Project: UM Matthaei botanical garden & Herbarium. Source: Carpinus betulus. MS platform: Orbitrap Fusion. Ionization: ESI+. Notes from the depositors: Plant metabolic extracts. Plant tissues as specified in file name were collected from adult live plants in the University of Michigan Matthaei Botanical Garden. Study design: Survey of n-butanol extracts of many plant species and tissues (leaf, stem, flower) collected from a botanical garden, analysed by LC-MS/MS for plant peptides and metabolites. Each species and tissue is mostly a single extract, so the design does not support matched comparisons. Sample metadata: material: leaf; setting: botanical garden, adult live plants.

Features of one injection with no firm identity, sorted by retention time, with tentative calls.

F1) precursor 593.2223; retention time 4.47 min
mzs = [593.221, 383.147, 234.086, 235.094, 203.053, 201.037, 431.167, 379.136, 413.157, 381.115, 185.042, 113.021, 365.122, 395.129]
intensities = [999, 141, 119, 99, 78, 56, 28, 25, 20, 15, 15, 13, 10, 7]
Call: Tentatively Rourinoside, COc1cc(C(OC2OC(CO)C(O)C(O)C2O)C(CO)Oc2c(OC)cc(CCCO)cc2OC)ccc1O or a related isomer (C27H38O13, [M+Na]+).
Chance of each structure for C27H38O13 [M+Na]+: Rourinoside, COc1cc(C(OC2OC(CO)C(O)C(O)C2O)C(CO)Oc2c(OC)cc(CCCO)cc2OC)ccc1O (0.42); something else (0.58)
Peak formulas, by exact mass: 113.021 C3H6NaO3+; 185.042 C6H10NaO5+; 201.037 C6H10NaO6+; 203.053 C6H12NaO6+; 234.086 C11H15NaO4+•; 235.094 C11H16NaO4+; 379.136 C17H24NaO8+; 381.115 C16H22NaO9+; 383.147 C20H24NaO6+; 413.157 C21H26NaO7+ (C6H12O6 lost); 431.167 C21H28NaO8+ (C6H10O5 lost); 593.221 precursor

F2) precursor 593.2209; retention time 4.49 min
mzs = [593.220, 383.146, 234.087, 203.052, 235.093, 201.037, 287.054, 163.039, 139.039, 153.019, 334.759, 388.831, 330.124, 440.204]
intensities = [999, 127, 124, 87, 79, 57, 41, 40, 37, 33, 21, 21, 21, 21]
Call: Tentatively Rourinoside, COc1cc(C(OC2OC(CO)C(O)C(O)C2O)C(CO)Oc2c(OC)cc(CCCO)cc2OC)ccc1O or a related isomer (C27H38O13, [M+Na]+). Likely class: Lignan glycosides.
Chance of each structure for C27H38O13 [M+Na]+: Rourinoside, COc1cc(C(OC2OC(CO)C(O)C(O)C2O)C(CO)Oc2c(OC)cc(CCCO)cc2OC)ccc1O (0.42); something else (0.58)
Peak formulas, by exact mass: 139.039 C7H7O3+; 153.019 C7H5O4+; 163.039 C9H7O3+; 201.037 C6H10NaO6+; 203.052 C6H12NaO6+; 234.087 C11H15NaO4+•; 235.093 C11H16NaO4+; 383.146 C20H24NaO6+; 593.220 precursor

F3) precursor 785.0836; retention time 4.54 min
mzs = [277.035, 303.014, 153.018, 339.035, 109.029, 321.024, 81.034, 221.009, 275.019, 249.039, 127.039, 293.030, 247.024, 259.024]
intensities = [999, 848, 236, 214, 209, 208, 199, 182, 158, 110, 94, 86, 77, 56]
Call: Likely formula C34H24O22 ([M+H]+, ion C34H25O22+).
Chance of each structure for C34H24O22 [M+H]+: Pedunculagin, O=C1OCC2OC(O)C3OC(=O)c4cc(O)c(O)c(O)c4-c4c(cc(O)c(O)c4O)C(=O)OC3C2OC(=O)c2cc(O)c(O)c(O)c2-c2c1cc(O)c(O)c2O (0.30); something else (0.70)
Peak formulas, by exact mass: 81.034 C5H5O+; 109.029 C6H5O2+; 153.018 C7H5O4+; 247.024 C12H7O6+; 249.039 C12H9O6+; 259.024 C13H7O6+; 275.019 C13H7O7+; 277.035 C13H9O7+; 293.030 C13H9O8+; 321.024 C14H9O9+; 339.035 C14H11O10+

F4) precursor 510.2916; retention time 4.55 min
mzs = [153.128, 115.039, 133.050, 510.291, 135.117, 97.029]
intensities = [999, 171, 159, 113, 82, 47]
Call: Tentative composition C23H44NO11+.
Peak formulas, by exact mass: 97.029 C5H5O2+; 115.039 C5H7O3+; 133.050 C5H9O4+; 135.117 C10H15+; 153.128 C10H17O+; 510.291 precursor

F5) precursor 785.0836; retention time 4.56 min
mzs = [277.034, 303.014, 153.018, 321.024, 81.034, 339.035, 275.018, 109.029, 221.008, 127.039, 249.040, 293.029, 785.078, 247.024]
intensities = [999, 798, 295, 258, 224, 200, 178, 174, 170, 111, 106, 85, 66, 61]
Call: Likely formula C34H24O22 ([M+H]+, ion C34H25O22+).
Chance of each structure for C34H24O22 [M+H]+: Pedunculagin, O=C1OCC2OC(O)C3OC(=O)c4cc(O)c(O)c(O)c4-c4c(cc(O)c(O)c4O)C(=O)OC3C2OC(=O)c2cc(O)c(O)c(O)c2-c2c1cc(O)c(O)c2O (0.30); something else (0.70)
Peak formulas, by exact mass: 81.034 C5H5O+; 109.029 C6H5O2+; 153.018 C7H5O4+; 247.024 C12H7O6+; 249.040 C12H9O6+; 275.018 C13H7O7+; 277.034 C13H9O7+; 293.029 C13H9O8+; 321.024 C14H9O9+; 339.035 C14H11O10+; 785.078 precursor

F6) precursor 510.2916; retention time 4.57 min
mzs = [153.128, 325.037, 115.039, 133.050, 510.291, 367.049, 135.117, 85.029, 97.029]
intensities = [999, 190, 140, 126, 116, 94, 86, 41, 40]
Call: Tentative composition C23H44NO11+.
Peak formulas, by exact mass: 85.029 C4H5O2+; 97.029 C5H5O2+; 115.039 C5H7O3+; 133.050 C5H9O4+; 135.117 C10H15+; 153.128 C10H17O+; 510.291 precursor

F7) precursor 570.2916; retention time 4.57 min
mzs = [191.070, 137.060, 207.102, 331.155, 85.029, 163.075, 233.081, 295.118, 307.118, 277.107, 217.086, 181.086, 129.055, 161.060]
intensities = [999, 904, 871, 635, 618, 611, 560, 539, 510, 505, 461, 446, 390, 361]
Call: Likely formula C28H40O11 ([M+NH4]+, ion C28H44NO11+). A better scan would help confirm this.
Peak formulas, by exact mass: 85.029 C4H5O2+; 129.055 C6H9O3+; 137.060 C8H9O2+; 161.060 C10H9O2+; 163.075 C10H11O2+; 181.086 C10H13O3+; 191.070 C11H11O3+; 207.102 C12H15O3+; 217.086 C13H13O3+; 233.081 C13H13O4+; 277.107 C15H17O5+; 295.118 C15H19O6+; 307.118 C16H19O6+; 331.155 C19H23O5+

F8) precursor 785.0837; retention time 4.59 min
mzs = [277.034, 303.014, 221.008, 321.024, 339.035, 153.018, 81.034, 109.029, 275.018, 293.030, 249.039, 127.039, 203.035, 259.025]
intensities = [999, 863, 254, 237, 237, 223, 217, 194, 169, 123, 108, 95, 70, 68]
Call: Likely formula C34H24O22 ([M+H]+, ion C34H25O22+). Likely class: Tannins.
Chance of each structure for C34H24O22 [M+H]+: Pedunculagin, O=C1OCC2OC(O)C3OC(=O)c4cc(O)c(O)c(O)c4-c4c(cc(O)c(O)c4O)C(=O)OC3C2OC(=O)c2cc(O)c(O)c(O)c2-c2c1cc(O)c(O)c2O (0.30); something else (0.70)
Peak formulas, by exact mass: 81.034 C5H5O+; 109.029 C6H5O2+; 153.018 C7H5O4+; 203.035 C11H7O4+; 249.039 C12H9O6+; 259.025 C13H7O6+; 275.018 C13H7O7+; 277.034 C13H9O7+; 293.030 C13H9O8+; 321.024 C14H9O9+; 339.035 C14H11O10+

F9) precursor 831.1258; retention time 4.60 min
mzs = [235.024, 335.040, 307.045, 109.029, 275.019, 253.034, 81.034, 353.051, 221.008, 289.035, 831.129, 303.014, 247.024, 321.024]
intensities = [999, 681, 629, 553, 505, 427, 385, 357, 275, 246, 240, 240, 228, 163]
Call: Tentative composition C36H31O23+.
Peak formulas, by exact mass: 81.034 C5H5O+; 109.029 C6H5O2+; 235.024 C11H7O6+; 247.024 C12H7O6+; 253.034 C11H9O7+; 275.019 C13H7O7+; 289.035 C14H9O7+; 307.045 C14H11O8+; 321.024 C14H9O9+; 335.040 C15H11O9+; 353.051 C15H13O10+; 831.129 precursor

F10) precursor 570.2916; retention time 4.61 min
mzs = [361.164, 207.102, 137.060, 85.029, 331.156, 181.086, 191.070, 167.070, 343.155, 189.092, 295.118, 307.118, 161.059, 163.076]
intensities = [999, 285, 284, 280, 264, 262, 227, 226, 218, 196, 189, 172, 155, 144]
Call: Likely formula C28H40O11 ([M+NH4]+, ion C28H44NO11+). A better scan would help confirm this.
Peak formulas, by exact mass: 85.029 C4H5O2+; 137.060 C8H9O2+; 161.059 C10H9O2+; 163.076 C10H11O2+; 167.070 C9H11O3+; 181.086 C10H13O3+; 189.092 C12H13O2+; 191.070 C11H11O3+; 207.102 C12H15O3+; 295.118 C15H19O6+; 307.118 C16H19O6+; 361.164 C20H25O6+

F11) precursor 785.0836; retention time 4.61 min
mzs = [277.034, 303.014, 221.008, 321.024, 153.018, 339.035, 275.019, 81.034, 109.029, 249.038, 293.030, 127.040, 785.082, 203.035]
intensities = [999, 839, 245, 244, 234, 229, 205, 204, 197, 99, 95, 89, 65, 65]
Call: Likely formula C34H24O22 ([M+H]+, ion C34H25O22+).
Chance of each structure for C34H24O22 [M+H]+: Pedunculagin, O=C1OCC2OC(O)C3OC(=O)c4cc(O)c(O)c(O)c4-c4c(cc(O)c(O)c4O)C(=O)OC3C2OC(=O)c2cc(O)c(O)c(O)c2-c2c1cc(O)c(O)c2O (0.30); something else (0.70)
Peak formulas, by exact mass: 81.034 C5H5O+; 109.029 C6H5O2+; 153.018 C7H5O4+; 203.035 C11H7O4+; 275.019 C13H7O7+; 277.034 C13H9O7+; 293.030 C13H9O8+; 321.024 C14H9O9+; 339.035 C14H11O10+; 785.082 precursor

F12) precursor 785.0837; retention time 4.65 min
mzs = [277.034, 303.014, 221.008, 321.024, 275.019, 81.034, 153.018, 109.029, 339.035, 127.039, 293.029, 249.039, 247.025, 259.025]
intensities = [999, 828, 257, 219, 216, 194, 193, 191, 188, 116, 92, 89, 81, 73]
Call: Likely formula C34H24O22 ([M+H]+, ion C34H25O22+). Likely class: Tannins.
Chance of each structure for C34H24O22 [M+H]+: Pedunculagin, O=C1OCC2OC(O)C3OC(=O)c4cc(O)c(O)c(O)c4-c4c(cc(O)c(O)c4O)C(=O)OC3C2OC(=O)c2cc(O)c(O)c(O)c2-c2c1cc(O)c(O)c2O (0.30); something else (0.70)
Peak formulas, by exact mass: 81.034 C5H5O+; 109.029 C6H5O2+; 153.018 C7H5O4+; 247.025 C12H7O6+; 249.039 C12H9O6+; 259.025 C13H7O6+; 275.019 C13H7O7+; 277.034 C13H9O7+; 293.029 C13H9O8+; 321.024 C14H9O9+; 339.035 C14H11O10+

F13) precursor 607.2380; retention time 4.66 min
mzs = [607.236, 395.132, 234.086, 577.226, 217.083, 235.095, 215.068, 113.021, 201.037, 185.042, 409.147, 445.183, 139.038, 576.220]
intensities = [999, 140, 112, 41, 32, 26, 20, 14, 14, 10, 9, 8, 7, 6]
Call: Tentative composition C28H40NaO13+.
Chance of each structure for C28H40O13 [M+Na]+: COc1cc(CCCO)cc(OC)c1OC(CO)Cc1cc(OC)c(OC2OC(CO)C(O)C(O)C2O)c(OC)c1 (0.35); COc1cc(CCCO)cc(OC)c1OC(C)C(O)c1cc(OC)c(OC2OC(CO)C(O)C(O)C2O)c(OC)c1 (in silico) (0.03); something else (0.62)
Peak formulas, by exact mass: 113.021 C3H6NaO3+; 185.042 C6H10NaO5+; 201.037 C6H10NaO6+; 215.068 C11H12NaO3+; 217.083 C11H14NaO3+; 234.086 C11H15NaO4+•; 235.095 C11H16NaO4+; 395.132 C17H24NaO9+; 409.147 C18H26NaO9+ (C10H14O4 lost); 445.183 C22H30NaO8+ (C6H10O5 lost); 577.226 C27H38NaO12+ (CH2O lost); 607.236 precursor

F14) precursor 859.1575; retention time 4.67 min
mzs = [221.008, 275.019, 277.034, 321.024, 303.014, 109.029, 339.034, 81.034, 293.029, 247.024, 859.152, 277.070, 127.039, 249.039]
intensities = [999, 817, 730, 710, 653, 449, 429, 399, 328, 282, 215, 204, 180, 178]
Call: Tentative composition C38H35O23+.
Peak formulas, by exact mass: 81.034 C5H5O+; 109.029 C6H5O2+; 247.024 C12H7O6+; 249.039 C12H9O6+; 275.019 C13H7O7+; 277.034 C13H9O7+; 277.070 C14H13O6+; 293.029 C13H9O8+; 321.024 C14H9O9+; 339.034 C14H11O10+; 859.152 precursor

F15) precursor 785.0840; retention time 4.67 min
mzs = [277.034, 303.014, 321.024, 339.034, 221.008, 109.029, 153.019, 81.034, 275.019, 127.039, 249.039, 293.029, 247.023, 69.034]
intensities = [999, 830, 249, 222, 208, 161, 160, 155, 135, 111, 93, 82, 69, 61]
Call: Likely formula C34H24O22 ([M+H]+, ion C34H25O22+).
Chance of each structure for C34H24O22 [M+H]+: Pedunculagin, O=C1OCC2OC(O)C3OC(=O)c4cc(O)c(O)c(O)c4-c4c(cc(O)c(O)c4O)C(=O)OC3C2OC(=O)c2cc(O)c(O)c(O)c2-c2c1cc(O)c(O)c2O (0.30); something else (0.70)
Peak formulas, by exact mass: 69.034 C4H5O+; 81.034 C5H5O+; 109.029 C6H5O2+; 153.019 C7H5O4+; 247.023 C12H7O6+; 249.039 C12H9O6+; 275.019 C13H7O7+; 277.034 C13H9O7+; 293.029 C13H9O8+; 321.024 C14H9O9+; 339.034 C14H11O10+

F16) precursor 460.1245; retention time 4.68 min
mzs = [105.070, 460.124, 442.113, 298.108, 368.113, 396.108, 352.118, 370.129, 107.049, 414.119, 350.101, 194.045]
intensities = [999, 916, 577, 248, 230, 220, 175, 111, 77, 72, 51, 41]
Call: Likely formula C22H21NO10 ([M+H]+, ion C22H22NO10+).
Peak formulas, by exact mass: 105.070 C8H9+; 107.049 C7H7O+; 194.045 C9H8NO4+; 298.108 C17H16NO4+ (C5H6O6 lost); 350.101 C20H16NO5+ (C2H6O5 lost); 352.118 C20H18NO5+ (C2H4O5 lost); 368.113 C20H18NO6+ (C2H4O4 lost); 370.129 C20H20NO6+ (C2H2O4 lost); 396.108 C21H18NO7+ (CH2O2 + H2O lost); 414.119 C21H20NO8+ (CH2O2 lost); 442.113 C22H20NO9+ (H2O lost); 460.124 precursor

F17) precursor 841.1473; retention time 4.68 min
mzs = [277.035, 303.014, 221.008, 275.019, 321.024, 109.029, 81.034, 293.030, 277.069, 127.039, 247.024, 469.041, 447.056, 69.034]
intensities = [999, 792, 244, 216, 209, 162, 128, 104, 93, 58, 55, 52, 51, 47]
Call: Tentative composition C38H33O22+.
Peak formulas, by exact mass: 69.034 C4H5O+; 81.034 C5H5O+; 109.029 C6H5O2+; 247.024 C12H7O6+; 275.019 C13H7O7+; 277.035 C13H9O7+; 293.030 C13H9O8+; 321.024 C14H9O9+; 447.056 C20H15O12+; 469.041 C22H13O12+

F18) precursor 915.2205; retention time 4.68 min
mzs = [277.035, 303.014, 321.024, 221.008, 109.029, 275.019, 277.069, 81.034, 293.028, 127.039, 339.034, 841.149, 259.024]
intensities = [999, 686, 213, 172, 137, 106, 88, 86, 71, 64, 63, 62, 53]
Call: Fragments with one fitting formula: 109.029 C6H5O2+, 81.034 C5H5O+. Formula: undetermined. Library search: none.

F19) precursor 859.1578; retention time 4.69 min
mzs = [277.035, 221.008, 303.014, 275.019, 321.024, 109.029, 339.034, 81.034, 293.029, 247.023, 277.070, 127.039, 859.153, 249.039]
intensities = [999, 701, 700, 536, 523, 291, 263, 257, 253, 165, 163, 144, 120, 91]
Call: Tentative composition C38H35O23+.
Peak formulas, by exact mass: 81.034 C5H5O+; 109.029 C6H5O2+; 247.023 C12H7O6+; 249.039 C12H9O6+; 275.019 C13H7O7+; 277.035 C13H9O7+; 277.070 C14H13O6+; 293.029 C13H9O8+; 321.024 C14H9O9+; 339.034 C14H11O10+; 859.153 precursor

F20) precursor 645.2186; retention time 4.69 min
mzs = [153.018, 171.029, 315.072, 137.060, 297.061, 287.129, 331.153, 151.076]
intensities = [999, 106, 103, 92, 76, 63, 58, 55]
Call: Tentative composition C32H37O14+.
Peak formulas, by exact mass: 137.060 C8H9O2+; 151.076 C9H11O2+; 153.018 C7H5O4+; 171.029 C7H7O5+; 287.129 C17H19O4+; 297.061 C13H13O8+; 315.072 C13H15O9+; 331.153 C19H23O5+

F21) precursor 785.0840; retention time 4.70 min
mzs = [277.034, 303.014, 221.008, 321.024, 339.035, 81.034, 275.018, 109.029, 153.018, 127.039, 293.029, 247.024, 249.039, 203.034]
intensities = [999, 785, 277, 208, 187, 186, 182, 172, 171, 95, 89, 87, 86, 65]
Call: Likely formula C34H24O22 ([M+H]+, ion C34H25O22+).
Chance of each structure for C34H24O22 [M+H]+: Pedunculagin, O=C1OCC2OC(O)C3OC(=O)c4cc(O)c(O)c(O)c4-c4c(cc(O)c(O)c4O)C(=O)OC3C2OC(=O)c2cc(O)c(O)c(O)c2-c2c1cc(O)c(O)c2O (0.30); something else (0.70)
Peak formulas, by exact mass: 81.034 C5H5O+; 109.029 C6H5O2+; 153.018 C7H5O4+; 203.034 C11H7O4+; 247.024 C12H7O6+; 249.039 C12H9O6+; 275.018 C13H7O7+; 277.034 C13H9O7+; 293.029 C13H9O8+; 321.024 C14H9O9+; 339.035 C14H11O10+

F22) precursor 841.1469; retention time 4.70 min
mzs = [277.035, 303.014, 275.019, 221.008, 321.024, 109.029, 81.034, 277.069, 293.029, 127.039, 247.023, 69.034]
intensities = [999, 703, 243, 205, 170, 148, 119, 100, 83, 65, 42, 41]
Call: Tentative composition C38H33O22+.
Peak formulas, by exact mass: 69.034 C4H5O+; 81.034 C5H5O+; 109.029 C6H5O2+; 247.023 C12H7O6+; 275.019 C13H7O7+; 277.035 C13H9O7+; 293.029 C13H9O8+; 321.024 C14H9O9+

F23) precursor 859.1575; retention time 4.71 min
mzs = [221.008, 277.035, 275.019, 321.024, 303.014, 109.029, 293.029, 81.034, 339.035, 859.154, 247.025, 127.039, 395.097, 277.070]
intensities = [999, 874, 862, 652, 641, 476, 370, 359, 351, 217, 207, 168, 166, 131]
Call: Tentative composition C38H35O23+.
Peak formulas, by exact mass: 81.034 C5H5O+; 109.029 C6H5O2+; 247.025 C12H7O6+; 275.019 C13H7O7+; 277.035 C13H9O7+; 277.070 C14H13O6+; 293.029 C13H9O8+; 321.024 C14H9O9+; 339.035 C14H11O10+; 395.097 C18H19O10+; 859.154 precursor

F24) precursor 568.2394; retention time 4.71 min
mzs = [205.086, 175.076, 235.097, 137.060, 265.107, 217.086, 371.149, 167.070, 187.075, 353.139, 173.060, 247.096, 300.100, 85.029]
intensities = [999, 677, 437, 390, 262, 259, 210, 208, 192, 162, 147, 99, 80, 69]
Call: Tentatively Isoeucommin A, COc1cc(C2OCC3C(c4cc(OC)c(O)c(OC)c4)OCC23)ccc1OC1OC(CO)C(O)C(O)C1O or a related isomer (C27H34O12, [M+NH4]+).
Chance of each structure for C27H34O12 [M+NH4]+: Isoeucommin A, COc1cc(C2OCC3C(c4cc(OC)c(O)c(OC)c4)OCC23)ccc1OC1OC(CO)C(O)C(O)C1O (0.26); Eucommin A, COc1cc(C2OCC3C(c4cc(OC)c(OC5OC(CO)C(O)C(O)C5O)c(OC)c4)OCC23)ccc1O (0.11); something else (0.63)
Peak formulas, by exact mass: 85.029 C4H5O2+; 137.060 C8H9O2+; 167.070 C9H11O3+; 173.060 C11H9O2+; 175.076 C11H11O2+; 187.075 C12H11O2+; 205.086 C12H13O3+; 217.086 C13H13O3+; 235.097 C13H15O4+; 247.096 C14H15O4+; 265.107 C14H17O5+; 371.149 C21H23O6+ (C6H15NO6 lost)

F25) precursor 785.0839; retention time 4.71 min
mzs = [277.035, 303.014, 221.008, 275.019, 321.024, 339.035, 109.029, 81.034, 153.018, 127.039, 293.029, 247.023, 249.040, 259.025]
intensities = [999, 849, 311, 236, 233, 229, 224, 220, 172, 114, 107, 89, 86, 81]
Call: Likely formula C34H24O22 ([M+H]+, ion C34H25O22+).
Chance of each structure for C34H24O22 [M+H]+: Pedunculagin, O=C1OCC2OC(O)C3OC(=O)c4cc(O)c(O)c(O)c4-c4c(cc(O)c(O)c4O)C(=O)OC3C2OC(=O)c2cc(O)c(O)c(O)c2-c2c1cc(O)c(O)c2O (0.30); something else (0.70)
Peak formulas, by exact mass: 81.034 C5H5O+; 109.029 C6H5O2+; 153.018 C7H5O4+; 247.023 C12H7O6+; 249.040 C12H9O6+; 259.025 C13H7O6+; 275.019 C13H7O7+; 277.035 C13H9O7+; 293.029 C13H9O8+; 321.024 C14H9O9+; 339.035 C14H11O10+

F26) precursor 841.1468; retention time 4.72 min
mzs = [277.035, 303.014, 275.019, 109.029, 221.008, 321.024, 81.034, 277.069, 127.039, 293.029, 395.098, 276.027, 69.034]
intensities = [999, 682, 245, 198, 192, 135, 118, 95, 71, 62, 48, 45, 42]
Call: Tentative composition C38H33O22+.
Peak formulas, by exact mass: 69.034 C4H5O+; 81.034 C5H5O+; 109.029 C6H5O2+; 275.019 C13H7O7+; 277.035 C13H9O7+; 293.029 C13H9O8+; 321.024 C14H9O9+; 395.098 C18H19O10+

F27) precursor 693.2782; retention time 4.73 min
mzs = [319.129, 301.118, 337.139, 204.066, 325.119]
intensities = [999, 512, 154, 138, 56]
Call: Tentative composition C35H41N4O11+.
Peak formulas, by exact mass: 204.066 C11H10NO3+; 301.118 C16H17N2O4+; 319.129 C16H19N2O5+; 325.119 C18H17N2O4+; 337.139 C16H21N2O6+

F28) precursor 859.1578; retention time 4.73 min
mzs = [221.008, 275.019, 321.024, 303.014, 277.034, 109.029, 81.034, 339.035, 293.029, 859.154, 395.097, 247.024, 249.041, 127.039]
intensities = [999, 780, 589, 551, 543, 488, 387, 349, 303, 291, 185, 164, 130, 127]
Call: Tentative composition C38H35O23+.
Peak formulas, by exact mass: 81.034 C5H5O+; 109.029 C6H5O2+; 247.024 C12H7O6+; 249.041 C12H9O6+; 275.019 C13H7O7+; 277.034 C13H9O7+; 293.029 C13H9O8+; 321.024 C14H9O9+; 339.035 C14H11O10+; 395.097 C18H19O10+; 859.154 precursor

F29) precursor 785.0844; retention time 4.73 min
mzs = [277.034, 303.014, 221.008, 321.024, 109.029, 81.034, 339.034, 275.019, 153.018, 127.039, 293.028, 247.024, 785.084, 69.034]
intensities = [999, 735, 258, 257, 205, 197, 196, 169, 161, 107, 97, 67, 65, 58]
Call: Likely formula C34H24O22 ([M+H]+, ion C34H25O22+).
Chance of each structure for C34H24O22 [M+H]+: Pedunculagin, O=C1OCC2OC(O)C3OC(=O)c4cc(O)c(O)c(O)c4-c4c(cc(O)c(O)c4O)C(=O)OC3C2OC(=O)c2cc(O)c(O)c(O)c2-c2c1cc(O)c(O)c2O (0.30); something else (0.70)
Peak formulas, by exact mass: 69.034 C4H5O+; 81.034 C5H5O+; 109.029 C6H5O2+; 153.018 C7H5O4+; 247.024 C12H7O6+; 275.019 C13H7O7+; 277.034 C13H9O7+; 293.028 C13H9O8+; 321.024 C14H9O9+; 339.034 C14H11O10+; 785.084 precursor
